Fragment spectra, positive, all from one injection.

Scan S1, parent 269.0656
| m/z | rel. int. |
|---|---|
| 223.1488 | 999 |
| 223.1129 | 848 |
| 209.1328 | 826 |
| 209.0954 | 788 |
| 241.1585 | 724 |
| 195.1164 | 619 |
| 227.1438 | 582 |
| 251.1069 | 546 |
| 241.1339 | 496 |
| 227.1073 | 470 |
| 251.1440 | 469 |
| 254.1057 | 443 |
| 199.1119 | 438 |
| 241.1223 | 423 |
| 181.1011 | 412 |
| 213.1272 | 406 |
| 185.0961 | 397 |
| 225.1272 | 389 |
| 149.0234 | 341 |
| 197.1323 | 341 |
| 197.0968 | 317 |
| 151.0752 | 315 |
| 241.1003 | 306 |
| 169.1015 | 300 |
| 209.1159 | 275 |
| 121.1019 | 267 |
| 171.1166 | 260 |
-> Best ion formula, uncertain: C12H13O7+. This scan alone may not settle the call. Elutes at 673 s.

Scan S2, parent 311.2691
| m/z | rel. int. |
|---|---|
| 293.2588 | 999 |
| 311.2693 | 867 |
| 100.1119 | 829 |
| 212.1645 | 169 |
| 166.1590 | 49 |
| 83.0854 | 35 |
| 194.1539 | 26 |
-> Tentatively 1,8-diazacycloicosane-9,20-dione, O=C1CCCCCCCCCCC(=O)NCCCCCCN1 (C18H34N2O2, [M+H]+). Elutes at 679 s.
Structure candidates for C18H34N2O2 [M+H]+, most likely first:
- 0.52 1,8-diazacycloicosane-9,20-dione, O=C1CCCCCCCCCCC(=O)NCCCCCCN1
- 0.48 none of these
Assigned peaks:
- 100.1119 C6H14N+
- 166.1590 C11H20N+ (C7H15NO2 lost)
- 212.1645 C12H22NO2+ (C6H13N lost)
- 293.2588 C18H33N2O+ (H2O lost)
- 311.2693 C18H35N2O2+ precursor

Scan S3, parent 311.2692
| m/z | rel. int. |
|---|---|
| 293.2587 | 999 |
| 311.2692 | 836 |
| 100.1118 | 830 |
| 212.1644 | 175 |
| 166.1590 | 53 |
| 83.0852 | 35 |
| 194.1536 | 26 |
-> Tentatively 1,8-diazacycloicosane-9,20-dione, O=C1CCCCCCCCCCC(=O)NCCCCCCN1 (C18H34N2O2, [M+H]+). Elutes at 680 s.
Structure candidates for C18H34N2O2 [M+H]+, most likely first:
- 0.52 1,8-diazacycloicosane-9,20-dione, O=C1CCCCCCCCCCC(=O)NCCCCCCN1
- 0.48 none of these
Assigned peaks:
- 100.1118 C6H14N+
- 166.1590 C11H20N+ (C7H15NO2 lost)
- 212.1644 C12H22NO2+ (C6H13N lost)
- 293.2587 C18H33N2O+ (H2O lost)
- 311.2692 C18H35N2O2+ precursor

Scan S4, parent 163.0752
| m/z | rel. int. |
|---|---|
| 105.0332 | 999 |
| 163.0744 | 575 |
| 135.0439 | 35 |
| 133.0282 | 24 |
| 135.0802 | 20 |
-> Composition C10H11O2+; not identified further. This scan alone may not settle the call. Elutes at 681 s.
Assigned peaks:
- 105.0332 C7H5O+ (C3H6O lost)
- 163.0744 C10H11O2+ precursor

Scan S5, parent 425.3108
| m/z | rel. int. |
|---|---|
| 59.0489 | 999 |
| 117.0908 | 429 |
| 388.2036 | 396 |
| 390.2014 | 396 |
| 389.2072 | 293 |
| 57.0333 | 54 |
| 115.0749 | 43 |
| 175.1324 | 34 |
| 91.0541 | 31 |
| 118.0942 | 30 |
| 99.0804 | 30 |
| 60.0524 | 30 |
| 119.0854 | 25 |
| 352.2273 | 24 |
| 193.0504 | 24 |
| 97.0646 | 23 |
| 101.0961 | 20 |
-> Tentatively PPG (7), CC(O)COC(C)COC(C)COC(C)COC(C)COC(C)COC(C)CO (C21H44O8, [M+H]+). Elutes at 683 s.
Structure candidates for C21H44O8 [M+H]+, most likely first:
- 0.62 PPG (7), CC(O)COC(C)COC(C)COC(C)COC(C)COC(C)COC(C)CO
- 0.38 none of these
Assigned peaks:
- 57.0333 C3H5O+
- 59.0489 C3H7O+
- 115.0749 C6H11O2+
- 117.0908 C6H13O2+

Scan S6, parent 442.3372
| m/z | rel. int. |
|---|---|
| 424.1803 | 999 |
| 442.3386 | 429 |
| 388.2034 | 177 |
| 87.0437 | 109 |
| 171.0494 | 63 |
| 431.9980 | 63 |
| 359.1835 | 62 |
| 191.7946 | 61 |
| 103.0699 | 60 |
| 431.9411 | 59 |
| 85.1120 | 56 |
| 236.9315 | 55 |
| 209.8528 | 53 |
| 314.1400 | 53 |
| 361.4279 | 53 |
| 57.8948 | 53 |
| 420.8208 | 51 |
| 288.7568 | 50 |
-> Composition C21H48NO8+; not identified further. This scan alone may not settle the call. Much of the strong signal is not assigned to this ion. Elutes at 685 s.

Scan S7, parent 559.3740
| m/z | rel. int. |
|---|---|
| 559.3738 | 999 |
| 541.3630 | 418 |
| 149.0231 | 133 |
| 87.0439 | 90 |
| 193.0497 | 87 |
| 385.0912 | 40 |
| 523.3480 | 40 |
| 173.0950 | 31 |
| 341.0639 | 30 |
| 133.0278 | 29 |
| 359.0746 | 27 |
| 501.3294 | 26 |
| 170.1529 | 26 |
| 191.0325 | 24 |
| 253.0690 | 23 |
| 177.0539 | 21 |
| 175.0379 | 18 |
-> Best ion formula, uncertain: C32H51N2O6+. This scan alone may not settle the call. Elutes at 687 s.
Assigned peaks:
- 87.0439 C4H7O2+
- 133.0278 C8H5O2+
- 149.0231 C8H5O3+
- 170.1529 C10H20NO+
- 173.0950 C12H13O+
- 175.0379 C10H7O3+
- 177.0539 C10H9O3+
- 193.0497 C10H9O4+
- 541.3630 C32H49N2O5+ (H2O lost)
- 559.3738 C32H51N2O6+ precursor

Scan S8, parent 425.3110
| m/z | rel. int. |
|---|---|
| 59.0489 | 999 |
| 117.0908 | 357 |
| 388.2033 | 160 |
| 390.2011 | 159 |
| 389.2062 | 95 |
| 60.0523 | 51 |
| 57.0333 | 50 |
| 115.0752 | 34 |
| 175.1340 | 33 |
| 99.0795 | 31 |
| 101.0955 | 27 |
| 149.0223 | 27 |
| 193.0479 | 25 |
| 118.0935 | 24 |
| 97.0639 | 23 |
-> Tentatively PPG (7), CC(O)COC(C)COC(C)COC(C)COC(C)COC(C)COC(C)CO (C21H44O8, [M+H]+). Elutes at 691 s.
Structure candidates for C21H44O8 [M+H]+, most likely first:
- 0.62 PPG (7), CC(O)COC(C)COC(C)COC(C)COC(C)COC(C)COC(C)CO
- 0.38 none of these
Assigned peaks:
- 57.0333 C3H5O+
- 59.0489 C3H7O+
- 117.0908 C6H13O2+

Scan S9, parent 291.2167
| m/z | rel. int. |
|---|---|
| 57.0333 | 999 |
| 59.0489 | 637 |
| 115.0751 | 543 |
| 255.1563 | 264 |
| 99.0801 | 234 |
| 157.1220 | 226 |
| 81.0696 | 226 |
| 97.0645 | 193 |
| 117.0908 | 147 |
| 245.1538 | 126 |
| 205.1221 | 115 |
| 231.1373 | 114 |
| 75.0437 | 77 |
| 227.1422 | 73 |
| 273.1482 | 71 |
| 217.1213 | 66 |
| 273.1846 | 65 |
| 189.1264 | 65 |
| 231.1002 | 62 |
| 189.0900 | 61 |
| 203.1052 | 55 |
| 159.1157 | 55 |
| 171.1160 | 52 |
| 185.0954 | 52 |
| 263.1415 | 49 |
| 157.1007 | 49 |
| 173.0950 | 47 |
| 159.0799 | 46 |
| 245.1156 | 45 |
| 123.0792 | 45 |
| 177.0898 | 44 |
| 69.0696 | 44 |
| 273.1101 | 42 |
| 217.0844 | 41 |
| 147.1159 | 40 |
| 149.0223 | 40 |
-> [M+H]+ of C15H30O5; a weak lead is C=CCOCC(C)OCC(C)OCC(C)OCC(C)O or something close to it. Elutes at 691 s.
Structure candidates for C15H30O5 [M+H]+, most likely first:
- 0.40 C=CCOCC(C)OCC(C)OCC(C)OCC(C)O
- 0.18 2-[2-[2-(2-prop-2-enoxypropoxy)propoxy]propoxy]propan-1-ol, C=CCOC(C)COC(C)COC(C)COC(C)CO
- 0.42 none of these
Assigned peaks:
- 57.0333 C3H5O+
- 59.0489 C3H7O+
- 69.0696 C5H9+
- 75.0437 C3H7O2+
- 81.0696 C6H9+
- 97.0645 C6H9O+ (C9H22O4 lost)
- 99.0801 C6H11O+ (C9H20O4 lost)
- 115.0751 C6H11O2+ (C9H20O3 lost)
- 117.0908 C6H13O2+ (C9H18O3 lost)
- 123.0792 C8H11O+ (C7H20O4 lost)
- 157.1007 C12H13+ (C3H18O5 lost)
- 157.1220 C9H17O2+ (C6H14O3 lost)
- 159.1157 C12H15+ (C3H16O5 lost)
- 189.1264 C13H17O+ (C2H14O4 lost)

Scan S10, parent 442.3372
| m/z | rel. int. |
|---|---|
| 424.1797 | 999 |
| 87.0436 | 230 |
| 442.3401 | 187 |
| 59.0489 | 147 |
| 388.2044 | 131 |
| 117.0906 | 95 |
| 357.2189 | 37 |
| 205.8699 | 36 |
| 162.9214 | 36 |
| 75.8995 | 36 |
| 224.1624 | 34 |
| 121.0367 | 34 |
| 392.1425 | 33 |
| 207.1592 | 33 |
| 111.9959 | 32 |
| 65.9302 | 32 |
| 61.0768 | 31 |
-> Composition C21H48NO8+; not identified further. This scan alone may not settle the call. Much of the strong signal is not assigned to this ion. Elutes at 693 s.

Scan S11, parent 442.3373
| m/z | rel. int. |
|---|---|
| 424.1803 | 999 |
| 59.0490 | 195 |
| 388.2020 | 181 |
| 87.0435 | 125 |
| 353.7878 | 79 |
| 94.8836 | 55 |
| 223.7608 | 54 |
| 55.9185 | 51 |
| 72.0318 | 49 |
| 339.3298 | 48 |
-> Composition C21H48NO8+; not identified further. This scan alone may not settle the call. Much of the strong signal is not assigned to this ion. Elutes at 695 s.

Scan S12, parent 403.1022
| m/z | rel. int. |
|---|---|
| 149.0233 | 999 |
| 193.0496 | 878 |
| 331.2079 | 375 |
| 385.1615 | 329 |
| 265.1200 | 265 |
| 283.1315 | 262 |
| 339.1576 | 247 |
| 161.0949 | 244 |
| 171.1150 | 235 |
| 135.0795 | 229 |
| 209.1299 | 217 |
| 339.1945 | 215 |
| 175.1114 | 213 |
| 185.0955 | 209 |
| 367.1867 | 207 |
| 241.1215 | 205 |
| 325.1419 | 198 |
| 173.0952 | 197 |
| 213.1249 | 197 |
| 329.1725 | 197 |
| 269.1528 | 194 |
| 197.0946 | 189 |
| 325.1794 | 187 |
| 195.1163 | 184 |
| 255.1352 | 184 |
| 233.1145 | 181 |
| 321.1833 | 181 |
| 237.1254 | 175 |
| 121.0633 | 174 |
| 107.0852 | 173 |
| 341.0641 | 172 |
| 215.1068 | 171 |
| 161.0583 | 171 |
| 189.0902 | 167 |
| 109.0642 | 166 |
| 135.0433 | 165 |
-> Ion C20H19O9+, likely [M+H]+ of C20H18O9; structure open. Elutes at 697 s.
Structure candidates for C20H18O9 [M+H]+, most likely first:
- 0.38 O=C(O)c1ccc(C(=O)OCCOC(=O)c2ccc(C(=O)OCCO)cc2)cc1
- 0.19 O=C(O)c1ccccc1C(=O)OCCOCCOC(=O)c1ccccc1C(=O)O
- 0.43 none of these
Assigned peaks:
- 107.0852 C8H11+
- 109.0642 C7H9O+
- 135.0433 C8H7O2+
- 135.0795 C9H11O+
- 149.0233 C8H5O3+
- 161.0949 C11H13O+
- 173.0952 C12H13O+
- 175.1114 C12H15O+
- 185.0955 C13H13O+
- 189.0902 C12H13O2+
- 193.0496 C10H9O4+
- 195.1163 C15H15+
- 215.1068 C14H15O2+ (C6H4O7 lost)
- 241.1215 C16H17O2+ (C4H2O7 lost)
- 341.0641 C18H13O7+ (C2H6O2 lost)

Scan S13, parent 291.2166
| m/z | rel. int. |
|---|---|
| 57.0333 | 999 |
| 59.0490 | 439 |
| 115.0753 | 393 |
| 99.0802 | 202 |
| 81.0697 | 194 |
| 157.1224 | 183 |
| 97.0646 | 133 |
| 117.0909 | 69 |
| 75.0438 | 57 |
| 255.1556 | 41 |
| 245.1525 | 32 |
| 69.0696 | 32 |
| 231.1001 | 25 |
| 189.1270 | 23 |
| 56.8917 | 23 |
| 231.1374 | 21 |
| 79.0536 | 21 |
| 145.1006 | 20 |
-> [M+H]+ of C15H30O5; a weak lead is C=CCOCC(C)OCC(C)OCC(C)OCC(C)O or something close to it. Elutes at 699 s.
Structure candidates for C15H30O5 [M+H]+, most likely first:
- 0.40 C=CCOCC(C)OCC(C)OCC(C)OCC(C)O
- 0.18 2-[2-[2-(2-prop-2-enoxypropoxy)propoxy]propoxy]propan-1-ol, C=CCOC(C)COC(C)COC(C)COC(C)CO
- 0.42 none of these
Assigned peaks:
- 57.0333 C3H5O+
- 59.0490 C3H7O+
- 75.0438 C3H7O2+
- 81.0697 C6H9+
- 97.0646 C6H9O+ (C9H22O4 lost)
- 99.0802 C6H11O+ (C9H20O4 lost)
- 115.0753 C6H11O2+ (C9H20O3 lost)
- 117.0909 C6H13O2+ (C9H18O3 lost)
- 157.1224 C9H17O2+ (C6H14O3 lost)

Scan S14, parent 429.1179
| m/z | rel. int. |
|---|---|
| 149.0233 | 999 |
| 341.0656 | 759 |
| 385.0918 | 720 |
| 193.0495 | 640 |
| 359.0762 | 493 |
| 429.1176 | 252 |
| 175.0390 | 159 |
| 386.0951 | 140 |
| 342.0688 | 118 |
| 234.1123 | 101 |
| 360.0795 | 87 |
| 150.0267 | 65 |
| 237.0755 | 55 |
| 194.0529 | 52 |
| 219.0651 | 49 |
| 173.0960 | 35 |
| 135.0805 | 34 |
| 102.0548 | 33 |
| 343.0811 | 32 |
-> Ion C22H21O9+, likely [M+H]+ of C22H20O9; structure open. Likely class: Carboxylic acids and derivatives. Elutes at 699 s.
Structure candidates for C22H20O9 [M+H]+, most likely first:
- 0.27 O=C1OCCOCCOC(=O)c2cccc(c2)C(=O)OCCOC(=O)c2cccc1c2
- 0.27 O=C1OCCOCCOC(=O)c2ccc(cc2)C(=O)OCCOC(=O)c2ccc1cc2
- 0.46 none of these
Assigned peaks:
- 149.0233 C8H5O3+
- 175.0390 C10H7O3+
- 193.0495 C10H9O4+
- 219.0651 C12H11O4+
- 237.0755 C12H13O5+ (C10H8O4 lost)
- 341.0656 C18H13O7+ (C4H8O2 lost)
- 359.0762 C18H15O8+ (C4H6O lost)
- 385.0918 C20H17O8+ (C2H4O lost)
- 429.1176 C22H21O9+ precursor

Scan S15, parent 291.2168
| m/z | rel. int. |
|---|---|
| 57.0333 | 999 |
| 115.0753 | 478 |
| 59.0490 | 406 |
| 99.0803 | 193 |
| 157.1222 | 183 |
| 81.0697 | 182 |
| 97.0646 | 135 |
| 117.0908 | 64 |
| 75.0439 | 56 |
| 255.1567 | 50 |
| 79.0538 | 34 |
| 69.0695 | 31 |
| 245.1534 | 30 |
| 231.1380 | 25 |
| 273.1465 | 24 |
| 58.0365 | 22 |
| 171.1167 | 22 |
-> [M+H]+ of C15H30O5; a weak lead is C=CCOCC(C)OCC(C)OCC(C)OCC(C)O or something close to it. Elutes at 700 s.
Structure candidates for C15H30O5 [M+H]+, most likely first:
- 0.40 C=CCOCC(C)OCC(C)OCC(C)OCC(C)O
- 0.18 2-[2-[2-(2-prop-2-enoxypropoxy)propoxy]propoxy]propan-1-ol, C=CCOC(C)COC(C)COC(C)COC(C)CO
- 0.42 none of these
Assigned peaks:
- 57.0333 C3H5O+
- 59.0490 C3H7O+
- 75.0439 C3H7O2+
- 81.0697 C6H9+
- 97.0646 C6H9O+ (C9H22O4 lost)
- 99.0803 C6H11O+ (C9H20O4 lost)
- 115.0753 C6H11O2+ (C9H20O3 lost)
- 117.0908 C6H13O2+ (C9H18O3 lost)
- 157.1222 C9H17O2+ (C6H14O3 lost)

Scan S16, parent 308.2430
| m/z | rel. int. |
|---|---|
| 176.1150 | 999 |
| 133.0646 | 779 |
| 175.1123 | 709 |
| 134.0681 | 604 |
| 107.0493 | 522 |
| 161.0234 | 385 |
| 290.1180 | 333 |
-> Best ion formula, uncertain: C15H34NO5+. Another ion of the same compound would help confirm this. Elutes at 703 s.

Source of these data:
Source given for the study: environmental samples
Acquired on: Q Exactive
Preparation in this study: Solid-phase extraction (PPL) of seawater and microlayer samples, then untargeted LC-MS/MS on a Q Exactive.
This injection: setting: seaspray mesocosm; extract: solid-phase extraction (PPL); material: dissolved organic matter
Data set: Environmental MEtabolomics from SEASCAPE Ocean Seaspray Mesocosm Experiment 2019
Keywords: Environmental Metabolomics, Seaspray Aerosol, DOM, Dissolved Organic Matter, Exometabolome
